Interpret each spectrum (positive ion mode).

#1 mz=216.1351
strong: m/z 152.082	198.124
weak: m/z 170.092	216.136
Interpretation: Neutral losses: H2O to 198.124, C2H6O to 170.092. By mass alone: 170.092 C7H12N3O2+. No formula scored well. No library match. Eluted at 27 s.

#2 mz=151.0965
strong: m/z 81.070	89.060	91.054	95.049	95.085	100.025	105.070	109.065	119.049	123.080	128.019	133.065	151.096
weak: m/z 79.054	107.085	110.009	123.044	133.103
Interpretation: Ion formula probably C6H15O4+. Eluted at 27 s.

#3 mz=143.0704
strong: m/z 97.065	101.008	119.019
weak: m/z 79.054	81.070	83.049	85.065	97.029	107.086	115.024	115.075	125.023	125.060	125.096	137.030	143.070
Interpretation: Likely formula C7H10O3 ([M+H]+, ion C7H11O3+). (p = 0.70). Eluted at 27 s.
Peak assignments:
m/z 143.070 C7H11O3+ (precursor)
m/z 125.060 C7H9O2+ loss of H2O
m/z 115.075 C6H11O2+ loss of CO
m/z 97.065 C6H9O+ loss of CH2O2
m/z 97.029 C5H5O2+ loss of C2H6O
m/z 83.049 C5H7O+ loss of C2H4O2
m/z 81.070 C6H9+ loss of CH2O3
m/z 79.054 C6H7+ loss of CH2O2 + H2O

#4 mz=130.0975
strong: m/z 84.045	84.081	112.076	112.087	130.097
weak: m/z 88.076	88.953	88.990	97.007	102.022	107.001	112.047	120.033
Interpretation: Likely formula C5H11N3O ([M+H]+, ion C5H12N3O+). (p = 0.77). Eluted at 29 s.
Peak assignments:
m/z 130.097 C5H12N3O+ (precursor)
m/z 112.087 C5H10N3+ loss of H2O
m/z 88.076 C4H10NO+ loss of CH2N2
m/z 84.045 C4H6NO+ loss of CH6N2

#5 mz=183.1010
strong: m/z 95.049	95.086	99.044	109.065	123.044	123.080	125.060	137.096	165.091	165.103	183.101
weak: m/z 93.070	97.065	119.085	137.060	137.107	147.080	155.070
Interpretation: Likely formula C10H14O3 ([M+H]+, ion C10H15O3+). (p = 0.84). Eluted at 29 s.
Peak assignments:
m/z 183.101 C10H15O3+ (precursor)
m/z 165.091 C10H13O2+ loss of H2O
m/z 155.070 C8H11O3+ loss of C2H4
m/z 147.080 C10H11O+ loss of 2 H2O
m/z 137.096 C9H13O+ loss of CH2O2
m/z 137.060 C8H9O2+ loss of C2H6O
m/z 125.060 C7H9O2+ loss of C3H6O
m/z 123.044 C7H7O2+ loss of C3H8O
m/z 119.085 C9H11+ loss of CH2O2 + H2O
m/z 109.065 C7H9O+ loss of C3H6O2
m/z 99.044 C5H7O2+ loss of C5H8O
m/z 97.065 C6H9O+ loss of C4H6O2
m/z 95.086 C7H11+ loss of C3H4O3
m/z 95.049 C6H7O+ loss of C4H8O2
m/z 93.070 C7H9+ loss of C3H6O3

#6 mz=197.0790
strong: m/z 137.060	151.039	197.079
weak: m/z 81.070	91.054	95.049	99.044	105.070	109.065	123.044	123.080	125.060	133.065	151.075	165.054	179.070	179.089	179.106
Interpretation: Ion formula probably C8H14NaO4+. This ion alone may not settle the call. (p = 0.66). Eluted at 30 s.
Peak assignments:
m/z 197.079 C8H14NaO4+ (precursor)
m/z 137.060 C8H9O2+ loss of H5NaO2
m/z 125.060 C7H9O2+ loss of CH5NaO2
m/z 123.044 C7H7O2+ loss of CH7NaO2
m/z 109.065 C7H9O+ loss of CH5NaO3
m/z 105.070 C8H9+ loss of H5NaO4
m/z 99.044 C5H7O2+ loss of C3H7NaO2
m/z 95.049 C6H7O+
m/z 91.054 C7H7+
m/z 81.070 C6H9+

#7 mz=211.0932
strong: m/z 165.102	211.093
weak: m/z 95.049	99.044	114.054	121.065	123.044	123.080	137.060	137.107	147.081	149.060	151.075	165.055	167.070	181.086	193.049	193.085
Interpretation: Ion formula probably C9H16NaO4+. This scan alone may not settle the call. Eluted at 31 s.

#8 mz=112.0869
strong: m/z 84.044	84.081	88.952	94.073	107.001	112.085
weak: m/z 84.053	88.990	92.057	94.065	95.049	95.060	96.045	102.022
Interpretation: Neutral losses: NH3 to 95.060. By mass alone: 95.060 C5H7N2+, 84.081 C5H10N+. Possible markers: 84.081 (lysine or pipecolate immonium). No formula scored well. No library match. Eluted at 33 s.

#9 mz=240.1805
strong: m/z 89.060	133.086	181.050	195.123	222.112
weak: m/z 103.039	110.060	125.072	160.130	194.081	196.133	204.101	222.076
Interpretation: Ion formula probably C10H26NO5+. Eluted at 33 s.

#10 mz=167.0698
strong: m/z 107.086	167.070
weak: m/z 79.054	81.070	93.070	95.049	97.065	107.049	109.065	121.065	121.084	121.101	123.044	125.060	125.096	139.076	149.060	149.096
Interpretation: Likely formula C9H10O3 ([M+H]+, ion C9H11O3+). (p = 0.83). Eluted at 34 s.
Peak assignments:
m/z 167.070 C9H11O3+ (precursor)
m/z 149.060 C9H9O2+ loss of H2O
m/z 139.076 C8H11O2+ loss of CO
m/z 125.060 C7H9O2+ loss of C2H2O
m/z 123.044 C7H7O2+ loss of C2H4O
m/z 121.065 C8H9O+ loss of CH2O2
m/z 109.065 C7H9O+ loss of C2H2O2
m/z 107.049 C7H7O+ loss of C2H4O2
m/z 97.065 C6H9O+ loss of C3H2O2
m/z 95.049 C6H7O+ loss of C3H4O2
m/z 93.070 C7H9+ loss of C2H2O3
m/z 81.070 C6H9+ loss of C3H2O3
m/z 79.054 C6H7+ loss of C3H4O3

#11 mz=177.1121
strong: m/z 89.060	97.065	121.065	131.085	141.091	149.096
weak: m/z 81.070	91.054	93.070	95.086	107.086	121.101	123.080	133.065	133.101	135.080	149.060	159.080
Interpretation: Likely formula C8H16O4 ([M+H]+, ion C8H17O4+). (p = 0.82). Eluted at 37 s.
Peak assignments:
m/z 141.091 C8H13O2+ loss of 2 H2O
m/z 97.065 C6H9O+ loss of C2H8O3
m/z 95.086 C7H11+ loss of CH6O4
m/z 93.070 C7H9+ loss of CH8O4
m/z 91.054 C7H7+ loss of CH10O4
m/z 89.060 C4H9O2+ loss of C4H8O2
m/z 81.070 C6H9+ loss of C2H8O4

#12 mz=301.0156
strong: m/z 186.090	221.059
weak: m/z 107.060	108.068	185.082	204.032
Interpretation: Neutral losses: SO3 to 221.059. Formula candidates: C10H10ClN4O3S+ (score 0.44, explains 93%). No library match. Eluted at 39 s.

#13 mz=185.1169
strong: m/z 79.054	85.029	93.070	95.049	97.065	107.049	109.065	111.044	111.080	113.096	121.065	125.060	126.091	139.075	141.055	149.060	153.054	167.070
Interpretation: Likely formula C10H16O3 ([M+H]+, ion C10H17O3+). (p = 0.80). Eluted at 41 s.
Peak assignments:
m/z 141.055 C7H9O3+ loss of C3H8
m/z 139.075 C8H11O2+ loss of C2H6O
m/z 125.060 C7H9O2+ loss of C3H8O
m/z 121.065 C8H9O+ loss of C2H8O2
m/z 113.096 C7H13O+ loss of C3H4O2
m/z 111.080 C7H11O+ loss of C3H6O2
m/z 111.044 C6H7O2+ loss of C4H10O
m/z 109.065 C7H9O+ loss of C3H8O2
m/z 107.049 C7H7O+ loss of C3H10O2
m/z 97.065 C6H9O+ loss of C4H8O2
m/z 95.049 C6H7O+ loss of C4H10O2
m/z 93.070 C7H9+ loss of C3H8O3
m/z 85.029 C4H5O2+
m/z 79.054 C6H7+

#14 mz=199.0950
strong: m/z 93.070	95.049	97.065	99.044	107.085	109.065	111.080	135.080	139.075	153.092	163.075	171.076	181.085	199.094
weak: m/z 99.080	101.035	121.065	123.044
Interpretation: Neutral losses: H2O to 181.085. By mass alone: 171.076 C7H11N2O3+, 139.075 C8H11O2+, 123.044 C7H7O2+, 121.065 C8H9O+, 111.080 C7H11O+, 109.065 C7H9O+, 107.085 C8H11+, 99.080 C6H11O+, 99.044 C5H7O2+, 97.065 C6H9O+, 95.049 C6H7O+, 93.070 C7H9+. No formula scored well. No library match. Eluted at 42 s.

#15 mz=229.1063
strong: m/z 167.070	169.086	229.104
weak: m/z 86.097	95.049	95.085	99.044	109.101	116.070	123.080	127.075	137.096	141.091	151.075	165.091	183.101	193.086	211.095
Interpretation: Neutral losses: H2O to 211.095, 2 H2O to 193.086, CH2O2 to 183.101, C2H4O2 to 169.086. By mass alone: 169.086 C9H13O3+, 167.070 C9H11O3+, 165.091 C10H13O2+, 151.075 C9H11O2+, 141.091 C8H13O2+, 137.096 C9H13O+, 127.075 C7H11O2+, 109.101 C8H13+, 99.044 C5H7O2+, 95.085 C7H11+, 95.049 C6H7O+, 86.097 C5H12N+. No formula scored well. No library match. Eluted at 44 s.

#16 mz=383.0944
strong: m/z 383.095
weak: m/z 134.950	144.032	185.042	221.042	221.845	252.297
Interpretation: Ion formula probably C15H20NaO10+. (p = 0.89). Eluted at 50 s.
Candidates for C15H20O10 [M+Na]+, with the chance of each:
Benzoic acid + 1O, 2MeO, O-Hex, COc1cc(C(=O)OC2OC(CO)C(O)C(O)C2O)cc(OC)c1O, p=0.08
Glucosyringic acid, COc1cc(C(=O)O)cc(OC)c1OC1OC(CO)C(O)C(O)C1O, p=0.08
COc1cc(C(=O)OC2OC(CO)C(O)C(O)C2O)cc(O)c1OC, p=0.07
COc1cc(C(=O)O)c(OC)cc1OC1OC(CO)C(O)C(O)C1O (in silico), p=0.03
none of these, p=0.74
Peak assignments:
m/z 383.095 C15H20NaO10+ (precursor)
m/z 221.042 C9H10NaO5+
m/z 185.042 C6H10NaO5+

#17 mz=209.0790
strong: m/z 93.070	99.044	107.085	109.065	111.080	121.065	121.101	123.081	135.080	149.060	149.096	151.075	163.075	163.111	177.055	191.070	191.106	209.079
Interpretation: Neutral losses: CH2O2 to 163.075. By mass alone: 151.075 C9H11O2+, 149.096 C10H13O+, 121.101 C9H13+, 121.065 C8H9O+, 111.080 C7H11O+, 109.065 C7H9O+, 107.085 C8H11+, 99.044 C5H7O2+, 93.070 C7H9+. No formula scored well. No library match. Eluted at 54 s.

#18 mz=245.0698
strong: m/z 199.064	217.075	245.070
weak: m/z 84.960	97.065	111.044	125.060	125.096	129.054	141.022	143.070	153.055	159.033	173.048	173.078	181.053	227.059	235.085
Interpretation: Likely metal adduct ion. (p = 0.85). Eluted at 54 s.

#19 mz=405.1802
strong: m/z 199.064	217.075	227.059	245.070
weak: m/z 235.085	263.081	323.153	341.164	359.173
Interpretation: Neutral losses: CH2O2 + H2O to 341.164. Formula candidates: C16H29N4O6S+ (score 0.49, explains 89%); C15H35O8P2+ (score 0.11, explains 89%). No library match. Eluted at 55 s.

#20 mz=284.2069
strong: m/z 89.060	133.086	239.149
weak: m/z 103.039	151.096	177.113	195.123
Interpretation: [M+NH4]+ of C12H26O6; best candidate, uncertain: 3,6,9,12,15-Pentaoxaheptadecan-1-ol, CCOCCOCCOCCOCCOCCO. Likely class: Organooxygen compounds. (p = 0.55). Eluted at 56 s.
Candidates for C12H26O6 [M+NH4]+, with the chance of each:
3,6,9,12,15-Pentaoxaheptadecan-1-ol, CCOCCOCCOCCOCCOCCO, p=0.55
none of these, p=0.45
Peak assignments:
m/z 239.149 C10H23O6+ loss of C2H7N
m/z 195.123 C8H19O5+ loss of C4H11NO
m/z 151.096 C6H15O4+
m/z 133.086 C6H13O3+
m/z 89.060 C4H9O2+

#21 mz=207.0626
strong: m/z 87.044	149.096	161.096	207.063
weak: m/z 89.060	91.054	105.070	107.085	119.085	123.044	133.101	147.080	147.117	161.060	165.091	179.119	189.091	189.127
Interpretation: Ion formula probably C9H12NaO4+. This ion alone may not settle the call. Eluted at 59 s.

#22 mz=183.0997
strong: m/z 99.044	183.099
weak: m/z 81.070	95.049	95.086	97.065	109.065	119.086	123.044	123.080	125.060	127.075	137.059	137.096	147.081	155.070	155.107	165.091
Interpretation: By mass alone: 155.107 C9H15O2+, 155.070 C8H11O3+, 137.096 C9H13O+, 127.075 C7H11O2+, 125.060 C7H9O2+, 123.044 C7H7O2+, 119.086 C9H11+, 109.065 C7H9O+, 99.044 C5H7O2+, 97.065 C6H9O+, 95.086 C7H11+, 95.049 C6H7O+, 81.070 C6H9+. No formula scored well. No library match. Eluted at 60 s.

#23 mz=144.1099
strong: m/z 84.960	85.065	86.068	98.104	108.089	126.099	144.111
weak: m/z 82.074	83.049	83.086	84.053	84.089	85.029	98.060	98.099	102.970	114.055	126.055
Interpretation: Ion formula C8H15O2+; adduct and structure open. The selected precursor is its M+1 isotope peak. Eluted at 62 s.

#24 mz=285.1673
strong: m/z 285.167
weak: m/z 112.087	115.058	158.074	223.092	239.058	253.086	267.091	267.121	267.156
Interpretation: Ion formula probably C13H26NaO5+. (p = 0.68). Eluted at 63 s.
Peak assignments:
m/z 285.167 C13H26NaO5+ (precursor)
m/z 267.156 C13H24NaO4+ loss of H2O

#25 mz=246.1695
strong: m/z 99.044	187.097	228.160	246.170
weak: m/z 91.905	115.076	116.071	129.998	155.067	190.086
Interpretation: Likely formula C12H24NO4 ([M]+, ion C12H24NO4+). Likely class: Organonitrogen compounds. (p = 0.84). Eluted at 67 s.
Peak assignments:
m/z 246.170 C12H24NO4+ (precursor)
m/z 187.097 C9H15O4+ loss of C3H9N
m/z 116.071 C5H10NO2+
m/z 115.076 C6H11O2+
m/z 99.044 C5H7O2+

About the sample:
Source given for the study: Homo sapiens
Acquired on: Q Exactive
Preparation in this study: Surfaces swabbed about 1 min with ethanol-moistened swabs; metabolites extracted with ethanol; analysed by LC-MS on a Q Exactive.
Material: surface swab
Extract: ethanol
Setting: house
Title: Homechem LCMS data
Keywords: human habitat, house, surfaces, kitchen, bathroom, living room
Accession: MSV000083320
